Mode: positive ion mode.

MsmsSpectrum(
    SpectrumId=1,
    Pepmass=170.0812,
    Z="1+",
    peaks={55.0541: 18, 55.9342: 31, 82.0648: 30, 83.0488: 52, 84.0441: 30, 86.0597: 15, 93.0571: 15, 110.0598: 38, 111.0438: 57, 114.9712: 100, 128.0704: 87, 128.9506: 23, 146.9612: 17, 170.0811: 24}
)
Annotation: Fragment formulas: 128.0704 C6H10NO2+, 111.0438 C6H7O2+, 110.0598 C6H8NO+, 83.0488 C5H7O+. Composition C8H12NO3+; not identified further. Retention 53 s.

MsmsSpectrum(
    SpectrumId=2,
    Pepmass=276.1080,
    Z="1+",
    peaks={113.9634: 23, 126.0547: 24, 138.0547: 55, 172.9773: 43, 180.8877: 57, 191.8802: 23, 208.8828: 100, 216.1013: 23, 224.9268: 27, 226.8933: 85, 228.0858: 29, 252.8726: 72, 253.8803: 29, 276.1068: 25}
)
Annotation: Composition C11H18NO7+; not identified further. A better scan would help confirm this. Retention 53 s.

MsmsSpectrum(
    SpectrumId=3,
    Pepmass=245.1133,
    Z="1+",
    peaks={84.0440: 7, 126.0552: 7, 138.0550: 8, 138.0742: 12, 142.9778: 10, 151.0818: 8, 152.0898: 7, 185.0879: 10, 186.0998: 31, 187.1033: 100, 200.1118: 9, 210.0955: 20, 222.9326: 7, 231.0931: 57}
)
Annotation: Composition C10H17N2O5+; not identified further. A better scan would help confirm this. Much of the strong signal is not assigned to this ion. Retention 54 s.

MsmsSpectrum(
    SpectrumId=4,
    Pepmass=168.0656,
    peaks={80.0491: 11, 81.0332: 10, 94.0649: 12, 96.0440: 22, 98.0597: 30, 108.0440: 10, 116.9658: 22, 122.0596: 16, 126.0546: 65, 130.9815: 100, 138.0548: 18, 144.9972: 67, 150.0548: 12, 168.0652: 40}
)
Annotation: Assigned ions: 138.0548 C7H8NO2+, 126.0546 C6H8NO2+, 98.0597 C5H8NO+, 96.0440 C5H6NO+. Composition C8H10NO3+; not identified further. May be an in-source fragment. Retention 54 s.

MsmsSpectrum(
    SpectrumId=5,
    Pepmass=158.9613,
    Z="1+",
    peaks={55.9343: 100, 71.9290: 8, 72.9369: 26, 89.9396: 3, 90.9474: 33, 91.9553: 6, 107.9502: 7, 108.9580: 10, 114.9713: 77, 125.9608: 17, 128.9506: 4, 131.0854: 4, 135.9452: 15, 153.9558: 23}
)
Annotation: Reads as inorganic or metal-containing ion. Retention 57 s.

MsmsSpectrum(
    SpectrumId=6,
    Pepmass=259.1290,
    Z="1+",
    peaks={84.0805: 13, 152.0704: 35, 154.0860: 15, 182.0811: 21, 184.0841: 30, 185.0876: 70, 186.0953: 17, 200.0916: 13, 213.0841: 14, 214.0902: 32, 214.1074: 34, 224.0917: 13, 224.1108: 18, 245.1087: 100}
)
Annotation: Main product ions: 214.1074 C10H16NO4+, 182.0811 C9H12NO3+, 154.0860 C8H12NO2+, 152.0704 C8H10NO2+. Ion formula probably C11H19N2O5+. Much of the strong signal is not assigned to this ion. Retention 60 s.

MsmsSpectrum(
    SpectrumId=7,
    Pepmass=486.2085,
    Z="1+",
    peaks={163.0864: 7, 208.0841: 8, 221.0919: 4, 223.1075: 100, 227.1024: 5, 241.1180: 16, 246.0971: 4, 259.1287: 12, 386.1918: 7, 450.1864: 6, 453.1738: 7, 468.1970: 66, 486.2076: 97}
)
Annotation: Fragment formulas: 468.1970 C21H30N3O9+, 223.1075 C11H15N2O3+. Ion formula probably C21H32N3O10+. Retention 71 s.

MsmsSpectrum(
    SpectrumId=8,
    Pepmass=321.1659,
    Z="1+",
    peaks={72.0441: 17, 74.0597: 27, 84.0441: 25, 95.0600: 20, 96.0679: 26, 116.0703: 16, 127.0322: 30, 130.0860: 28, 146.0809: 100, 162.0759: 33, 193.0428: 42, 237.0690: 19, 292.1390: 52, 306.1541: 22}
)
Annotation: Fragments: 292.1390 C12H22NO7+, 162.0759 C6H12NO4+, 146.0809 C6H12NO3+, 130.0860 C6H12NO2+, 84.0441 C4H6NO+, 74.0597 C3H8NO+. Ion formula probably C13H25N2O7+. Retention 73 s.

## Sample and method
Acquired on: Orbitrap Fusion Lumos
Sample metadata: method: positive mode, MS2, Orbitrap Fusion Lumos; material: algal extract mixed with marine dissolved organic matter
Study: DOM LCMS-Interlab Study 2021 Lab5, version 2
